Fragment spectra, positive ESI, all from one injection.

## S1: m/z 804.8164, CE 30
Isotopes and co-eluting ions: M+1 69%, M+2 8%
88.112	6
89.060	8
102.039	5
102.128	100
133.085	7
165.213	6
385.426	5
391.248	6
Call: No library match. No formula scored well. Low-mass fragments fit 133.085 C6H13O3+, 102.128 C6H16N+, 89.060 C4H9O2+, 88.112 C5H14N+. It comes off at 1246 s.

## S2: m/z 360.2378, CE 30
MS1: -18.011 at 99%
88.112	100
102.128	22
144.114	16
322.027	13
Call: Ion formula probably C18H34NO6+. This scan alone may not settle the call. Confidence 0.84. It comes off at 1249 s.
Peak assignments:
  88.112 C5H14N+
  102.128 C6H16N+

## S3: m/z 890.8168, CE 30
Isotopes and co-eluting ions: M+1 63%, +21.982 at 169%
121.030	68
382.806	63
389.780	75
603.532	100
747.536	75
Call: Ion formula probably C56H108NO6+. It comes off at 1248 s.

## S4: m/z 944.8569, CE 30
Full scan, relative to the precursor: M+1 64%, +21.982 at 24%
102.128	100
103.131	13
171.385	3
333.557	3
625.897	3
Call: Ion formula probably C60H112NO6+. What was isolated is the M+2 isotope of that ion. Confidence 0.72. It comes off at 1248 s.

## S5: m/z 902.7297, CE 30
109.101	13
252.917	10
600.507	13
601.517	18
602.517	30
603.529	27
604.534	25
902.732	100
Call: Ion formula probably C57H98NaO6+. What was isolated is the M+1 isotope of that ion. The spectrum may be mixed. It comes off at 1246 s.

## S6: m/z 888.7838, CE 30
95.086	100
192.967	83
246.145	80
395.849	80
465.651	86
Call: Ion formula probably C56H104NO6+. What was isolated is the M+2 isotope of that ion. The spectrum may be mixed. It comes off at 1245 s.

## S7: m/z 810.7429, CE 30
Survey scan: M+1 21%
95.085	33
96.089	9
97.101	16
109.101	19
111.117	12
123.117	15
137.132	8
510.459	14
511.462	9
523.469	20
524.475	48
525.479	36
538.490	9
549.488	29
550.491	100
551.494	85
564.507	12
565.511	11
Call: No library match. No formula scored well. Low-mass fragments fit 137.132 C10H17+, 123.117 C9H15+, 111.117 C8H15+, 109.101 C8H13+, 97.101 C7H13+, 95.085 C7H11+. It comes off at 1247 s.

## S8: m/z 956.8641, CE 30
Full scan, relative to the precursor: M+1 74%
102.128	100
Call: Ion formula probably C61H114NO6+. Confidence 0.72. It comes off at 1249 s.

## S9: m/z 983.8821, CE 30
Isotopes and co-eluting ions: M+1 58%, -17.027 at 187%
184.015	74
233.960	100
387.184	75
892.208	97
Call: Ion formula probably C63H116NO6+. What was isolated is the M+1 isotope of that ion. It comes off at 1247 s.

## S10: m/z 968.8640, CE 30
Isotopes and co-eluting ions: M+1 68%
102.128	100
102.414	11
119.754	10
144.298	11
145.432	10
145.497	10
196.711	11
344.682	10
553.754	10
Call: Ion formula probably C62H114NO6+. Class: Glycerolipids. Confidence 0.85. It comes off at 1250 s.

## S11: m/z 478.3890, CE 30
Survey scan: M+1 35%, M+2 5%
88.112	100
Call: Ion formula C29H52NO4+; adduct and structure open. Confidence 0.97. It comes off at 1248 s.
Peak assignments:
  88.112 C5H14N+

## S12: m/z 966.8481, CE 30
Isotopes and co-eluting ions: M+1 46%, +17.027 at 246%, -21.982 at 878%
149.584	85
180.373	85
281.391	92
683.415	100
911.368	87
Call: Ion formula probably C62H112NO6+. This scan alone may not settle the call. Some main peaks are unassigned, so the spectrum may be mixed. It comes off at 1250 s.

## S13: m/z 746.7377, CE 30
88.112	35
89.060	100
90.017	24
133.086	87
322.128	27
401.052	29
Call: Ion formula probably C49H96NO3+. Confidence 0.75. It comes off at 1247 s.
Peak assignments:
  88.112 C5H14N+

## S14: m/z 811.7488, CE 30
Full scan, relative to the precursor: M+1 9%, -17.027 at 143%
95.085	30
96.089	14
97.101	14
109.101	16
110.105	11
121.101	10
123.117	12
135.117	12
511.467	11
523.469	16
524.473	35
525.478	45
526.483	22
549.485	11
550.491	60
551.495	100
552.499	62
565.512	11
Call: Ion formula C49H99N2O6+; adduct and structure open. Another ion of the same compound would help confirm this. It comes off at 1248 s.

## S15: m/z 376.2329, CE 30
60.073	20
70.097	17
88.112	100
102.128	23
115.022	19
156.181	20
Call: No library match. Tentative formulas, best first: C18H34NO7+ (46% of fragment height). Low-mass fragments fit 102.128 C6H16N+, 88.112 C5H14N+. The spectrum may be mixed. It comes off at 1249 s.

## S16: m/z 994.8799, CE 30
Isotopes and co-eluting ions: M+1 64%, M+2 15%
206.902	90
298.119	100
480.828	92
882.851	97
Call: Ion formula probably C64H116NO6+. It comes off at 1246 s.
Peak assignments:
  298.119 C18H18O4+•
  882.851 C63H110O+•

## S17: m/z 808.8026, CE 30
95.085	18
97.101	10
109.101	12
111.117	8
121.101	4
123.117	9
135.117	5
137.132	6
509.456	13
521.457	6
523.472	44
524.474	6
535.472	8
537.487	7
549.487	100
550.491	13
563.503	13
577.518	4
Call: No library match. No formula scored well. Low-mass fragments fit 137.132 C10H17+, 123.117 C9H15+, 111.117 C8H15+, 109.101 C8H13+, 97.101 C7H13+, 95.085 C7H11+. The spectrum may be mixed. It comes off at 1247 s.

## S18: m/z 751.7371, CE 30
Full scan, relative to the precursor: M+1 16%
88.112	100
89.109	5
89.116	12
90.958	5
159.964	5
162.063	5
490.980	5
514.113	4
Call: Ion formula probably C48H96NO4+. What was isolated is the M+1 isotope of that ion. Confidence 0.75. It comes off at 1245 s.

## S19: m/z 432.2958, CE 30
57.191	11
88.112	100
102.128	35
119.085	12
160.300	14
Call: Ion formula probably C22H42NO7+. Confidence 0.72. The spectrum may be mixed. It comes off at 1246 s.
Candidates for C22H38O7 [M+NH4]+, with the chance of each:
  14% Ascorbyl palmitate, CCCCCCCCCCCCCCCC(=O)OCC(O)C1OC(=O)C(O)=C1O
  86% something else
Peak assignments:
  88.112 C5H14N+
  102.128 C6H16N+
  119.085 C9H11+

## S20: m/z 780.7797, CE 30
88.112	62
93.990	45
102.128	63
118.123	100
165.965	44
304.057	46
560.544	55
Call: Ion formula probably C50H102NO4+. Confidence 0.69. It comes off at 1248 s.

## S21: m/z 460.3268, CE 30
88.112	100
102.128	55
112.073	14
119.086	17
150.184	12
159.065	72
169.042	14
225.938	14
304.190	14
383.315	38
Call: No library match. Tentative formulas, best first: C24H46NO7+ (59% of fragment height). If C24H46NO7+: peaks explained: 383.315 C23H43O4+, 159.065 C7H11O4+, 119.086 C9H11+. The spectrum may be mixed. It comes off at 1247 s.

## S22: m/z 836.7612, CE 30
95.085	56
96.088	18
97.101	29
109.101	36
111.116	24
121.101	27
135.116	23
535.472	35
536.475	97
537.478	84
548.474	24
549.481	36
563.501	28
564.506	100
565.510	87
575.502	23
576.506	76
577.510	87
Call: Ion formula probably C52H100NO6+. What was isolated is the M+2 isotope of that ion. It comes off at 1246 s.

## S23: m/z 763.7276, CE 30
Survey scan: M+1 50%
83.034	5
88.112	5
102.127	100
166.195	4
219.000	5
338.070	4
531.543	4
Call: Ion formula probably C48H95N2O4+. Another ion of the same compound would help confirm this. Confidence 0.57. It comes off at 1245 s.
Peak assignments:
  88.112 C5H14N+
  102.127 C6H16N+

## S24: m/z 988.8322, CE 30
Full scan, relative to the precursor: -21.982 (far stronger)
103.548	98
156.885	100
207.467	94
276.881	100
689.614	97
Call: Ion formula probably C62H111NNaO6+. Another ion of the same compound would help confirm this. Some main peaks are unassigned, so the spectrum may be mixed. It comes off at 1246 s.

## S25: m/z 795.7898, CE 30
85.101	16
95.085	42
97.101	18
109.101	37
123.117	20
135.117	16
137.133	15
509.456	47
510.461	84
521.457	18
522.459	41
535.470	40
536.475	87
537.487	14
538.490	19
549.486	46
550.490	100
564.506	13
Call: Ion formula probably C50H103N2O4+. Another ion of the same compound would help confirm this. Some main peaks are unassigned, so the spectrum may be mixed. The spectrum may be mixed. It comes off at 1246 s.

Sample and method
Organism: Caenorhabditis elegans
Acquired on: Thermo Orbitrap ID-X Tribrid
Material: whole worms (day 1 adults)
Method: positive mode lipidomics, C18
Genotype: osm-8(dr170) mutant
Medium: NGM plates with OP50, 51 mM NaCl
Time: day 1 adult
Run details: sample source: C.Elegans tissue
Dataset: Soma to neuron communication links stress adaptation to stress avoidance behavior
